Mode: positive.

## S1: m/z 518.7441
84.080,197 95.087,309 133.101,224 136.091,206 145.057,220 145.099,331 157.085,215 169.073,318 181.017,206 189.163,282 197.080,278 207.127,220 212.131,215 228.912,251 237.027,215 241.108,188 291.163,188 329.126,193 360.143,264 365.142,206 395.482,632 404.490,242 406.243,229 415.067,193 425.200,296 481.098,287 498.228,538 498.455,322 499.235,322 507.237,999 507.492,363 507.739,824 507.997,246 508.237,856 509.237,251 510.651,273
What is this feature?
Small ions: 133.101 C10H13+, 95.087 C7H11+, 84.080 C5H10N+. Possible markers: 84.080 (lysine or pipecolate immonium). No formula scored well. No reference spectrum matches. RT 3.2 min.

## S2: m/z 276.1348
84.045,114 [C4H6NO+] 84.080,712 [C5H10N+] 85.085,73 86.096,672 [C5H12N+] 99.054,98 110.071,229 [C5H8N3+] 115.056,104 116.071,54 [C5H10NO2+] 117.057,53 118.065,378 [C8H8N+] 120.081,351 [C8H10N+] 129.103,464 [C6H13N2O+] 130.066,183 [C9H8N+] 132.081,108 [C9H10N+] 136.076,135 [C8H10NO+] 142.066,72 [C10H8N+] 143.072,63 144.083,176 146.060,565 [C9H8NO+] 147.064,63 156.077,95 [C6H10N3O2+] 157.080,69 159.092,152 [C10H11N2+] 170.059,145 175.120,72 186.125,85 187.088,53 [C11H11N2O+ (loss of C3H7NO2)] 188.070,999 [C11H10NO2+ (loss of C3H8N2O)] 189.076,131 205.098,832 [C11H13N2O2+ (loss of C3H5NO)] 206.098,109 230.127,64 244.167,54 266.151,94 272.172,81 276.134,289 [C14H18N3O3+ (precursor)]
Annotation?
[M+H]+ of C14H17N3O3; a weak lead is Alanyl-tryptophan, CC(N)C(=O)NC(Cc1c[nH]c2ccccc12)C(=O)O or something close to it. Likely class: Carboxylic acids and derivatives. (p = 0.52). RT 2.3 min.
Ranked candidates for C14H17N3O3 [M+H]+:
Alanyl-tryptophan, CC(N)C(=O)NC(Cc1c[nH]c2ccccc12)C(=O)O 0.36
CNCC(=O)NC(Cc1c[nH]c2ccccc12)C(=O)O 0.05
none of these 0.59

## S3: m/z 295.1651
83.061,101 [C4H7N2+] 84.043,64 84.080,123 85.083,42 86.097,999 [C5H12N+] 110.072,100 120.080,464 [C8H10N+] 121.083,47 124.088,48 128.109,48 129.102,118 [C6H13N2O+] 130.064,122 132.101,45 [C6H14NO2+] 136.073,89 137.107,52 143.113,98 156.074,52 159.073,46 162.103,42 177.107,44 182.082,200 [C9H12NO3+] 187.103,42 191.118,336 [C11H15N2O+] 195.129,43 219.113,48 [C12H15N2O2+ (loss of C3H8O2)] 219.163,122 [C14H21NO+•] 221.175,43 223.113,82 225.041,52 247.151,49 248.985,61 249.126,50 266.124,42 274.187,39 281.051,93 293.157,138
Which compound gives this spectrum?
[M+H]+ of C15H22N2O4; a weak lead is H-Leu-Tyr-OH, CC(C)CC(N)C(=O)NC(Cc1ccc(O)cc1)C(=O)O or something close to it. Likely class: Carboxylic acids and derivatives. (p = 0.58). RT 1.3 min.
Ranked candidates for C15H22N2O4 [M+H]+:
H-Leu-Tyr-OH, CC(C)CC(N)C(=O)NC(Cc1ccc(O)cc1)C(=O)O 0.21
Ile-Tyr, CCC(C)C(N)C(=O)NC(Cc1ccc(O)cc1)C(=O)O 0.04
none of these 0.75

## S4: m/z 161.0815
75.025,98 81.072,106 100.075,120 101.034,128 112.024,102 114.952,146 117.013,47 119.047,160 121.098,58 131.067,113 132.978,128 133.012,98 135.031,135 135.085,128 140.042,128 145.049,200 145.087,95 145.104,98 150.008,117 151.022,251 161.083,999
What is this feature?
Small ions: 145.087 C7H13O3+. No formula scored well. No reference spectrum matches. RT 3.1 min.

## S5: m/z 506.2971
84.045,123 [C4H6NO+] 84.081,375 [C5H10N+] 86.096,430 [C5H12N+] 98.060,140 [C5H8NO+] 102.055,100 [C4H8NO2+] 110.072,185 [C5H8N3+] 116.071,164 [C5H10NO2+] 120.081,219 [C8H10N+] 126.055,218 [C6H8NO2+] 129.102,616 [C6H13N2O+] 130.050,71 [C5H8NO3+] 136.076,215 [C8H10NO+] 167.117,68 [C9H15N2O+] 169.135,196 175.119,59 [C6H15N4O2+] 183.150,89 [C10H19N2O+] 195.112,121 [C10H15N2O2+] 197.130,268 [C10H17N2O2+] 198.130,57 199.109,72 [C9H15N2O3+] 201.122,88 203.106,69 212.098,70 213.124,727 [C10H17N2O3+] 215.139,64 [C10H19N2O3+] 240.138,77 279.136,155 [C14H19N2O4+] 294.182,208 [C15H24N3O3+] 295.184,60 310.176,999 [C15H24N3O4+] 311.180,240 391.233,92 [C20H31N4O4+] 407.231,669 408.230,115 [C24H30N3O3+ (loss of CH10N2O3)] 504.270,166 506.297,643 [C25H40N5O6+ (precursor)]
Which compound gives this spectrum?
Ion C25H40N5O6+, likely [M+H]+ of C25H39N5O6; structure open. (p = 0.87). RT 2.4 min.
Ranked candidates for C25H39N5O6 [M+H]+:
CC(C)C(N)C(=O)N1CCCC1C(=O)N1CCCC1C(=O)N1CCCC1C(=O)N1CCCC1C(=O)O (in silico) 0.21
none of these 0.79

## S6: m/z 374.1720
84.045,137 [C4H6NO+] 84.081,201 [C5H10N+] 86.097,247 [C5H12N+] 94.065,64 [C6H8N+] 103.057,64 110.069,68 112.088,63 [C5H10N3+] 120.080,560 [C8H10N+] 129.066,66 [C5H9N2O2+] 129.103,73 [C6H13N2O+] 130.069,97 132.102,204 [C6H14NO2+] 136.080,67 138.090,173 140.071,62 [C7H10NO2+] 164.072,109 166.085,89 170.061,316 [C11H8NO+] 171.061,94 179.079,81 181.100,529 184.080,69 188.069,111 196.108,61 [C9H14N3O2+] 215.080,76 [C9H13NO5+•] 227.107,75 [C15H15O2+] 239.125,61 297.155,62 311.137,61 355.152,65 [C19H21N3O4+•] 357.145,298 [C19H21N2O5+ (loss of NH3)] 372.109,55 372.155,64 372.187,101 372.248,178 374.170,999 [C19H24N3O5+ (precursor)]
What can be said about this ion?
Ion C19H24N3O5+, likely [M+H]+ of C19H23N3O5; structure open. Likely class: Carboxylic acids and derivatives. (p = 0.81). RT 2.9 min.

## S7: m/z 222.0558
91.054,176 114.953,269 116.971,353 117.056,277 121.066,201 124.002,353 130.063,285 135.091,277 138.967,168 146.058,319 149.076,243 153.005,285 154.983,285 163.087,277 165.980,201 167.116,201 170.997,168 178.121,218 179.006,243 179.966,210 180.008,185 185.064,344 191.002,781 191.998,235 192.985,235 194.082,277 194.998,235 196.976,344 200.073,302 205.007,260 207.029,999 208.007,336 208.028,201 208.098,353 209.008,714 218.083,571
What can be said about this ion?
Ion formula C9H13NNaO2S+; adduct and structure open. Another ion of the same compound would help confirm this. Much of the strong signal is not assigned to this ion. RT 3.2 min.

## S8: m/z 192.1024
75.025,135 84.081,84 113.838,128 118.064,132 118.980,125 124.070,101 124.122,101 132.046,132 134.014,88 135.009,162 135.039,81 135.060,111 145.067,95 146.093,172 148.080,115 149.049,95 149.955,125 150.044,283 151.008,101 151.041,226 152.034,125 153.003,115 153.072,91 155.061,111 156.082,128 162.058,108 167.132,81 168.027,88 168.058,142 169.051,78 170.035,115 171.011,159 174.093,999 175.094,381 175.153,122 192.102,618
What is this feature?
Best ion formula, uncertain: C11H14NO2+. Much of the strong signal is not assigned to this ion. RT 3.1 min.

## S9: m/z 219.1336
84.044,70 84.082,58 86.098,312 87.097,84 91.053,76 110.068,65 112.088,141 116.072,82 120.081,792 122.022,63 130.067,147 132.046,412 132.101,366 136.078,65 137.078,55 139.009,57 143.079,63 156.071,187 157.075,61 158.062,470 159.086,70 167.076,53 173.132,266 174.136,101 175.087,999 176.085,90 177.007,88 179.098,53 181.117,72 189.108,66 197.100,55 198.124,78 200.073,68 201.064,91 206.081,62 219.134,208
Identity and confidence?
Ion formula C9H19N2O4+; adduct and structure open. A better scan would help confirm this. Much of the strong signal is not assigned to this ion. RT 0.8 min.

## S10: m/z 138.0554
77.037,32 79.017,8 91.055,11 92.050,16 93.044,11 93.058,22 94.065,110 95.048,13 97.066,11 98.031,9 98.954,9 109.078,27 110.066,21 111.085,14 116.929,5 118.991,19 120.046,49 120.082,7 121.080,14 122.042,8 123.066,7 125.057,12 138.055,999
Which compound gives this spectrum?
Ion formula C7H8NO2+; adduct and structure open. RT 0.9 min.

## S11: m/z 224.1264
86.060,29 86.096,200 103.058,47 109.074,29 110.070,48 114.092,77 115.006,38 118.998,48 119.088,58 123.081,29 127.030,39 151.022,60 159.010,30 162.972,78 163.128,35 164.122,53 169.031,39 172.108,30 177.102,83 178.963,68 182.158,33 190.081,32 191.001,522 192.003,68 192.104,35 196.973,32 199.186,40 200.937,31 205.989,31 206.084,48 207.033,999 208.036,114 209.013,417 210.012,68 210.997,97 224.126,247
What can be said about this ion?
Ion formula C10H19NNaO3+; adduct and structure open. Another ion of the same compound would help confirm this. Much of the strong signal is not assigned to this ion. RT 2.9 min.

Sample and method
MS platform: maXis
Study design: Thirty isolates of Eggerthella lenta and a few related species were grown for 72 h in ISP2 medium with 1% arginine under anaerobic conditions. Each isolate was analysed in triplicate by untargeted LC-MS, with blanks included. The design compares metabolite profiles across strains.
Method: maXis
Run type: blank
Project: UCSF E lenta cultures of 30 isolates
MassIVE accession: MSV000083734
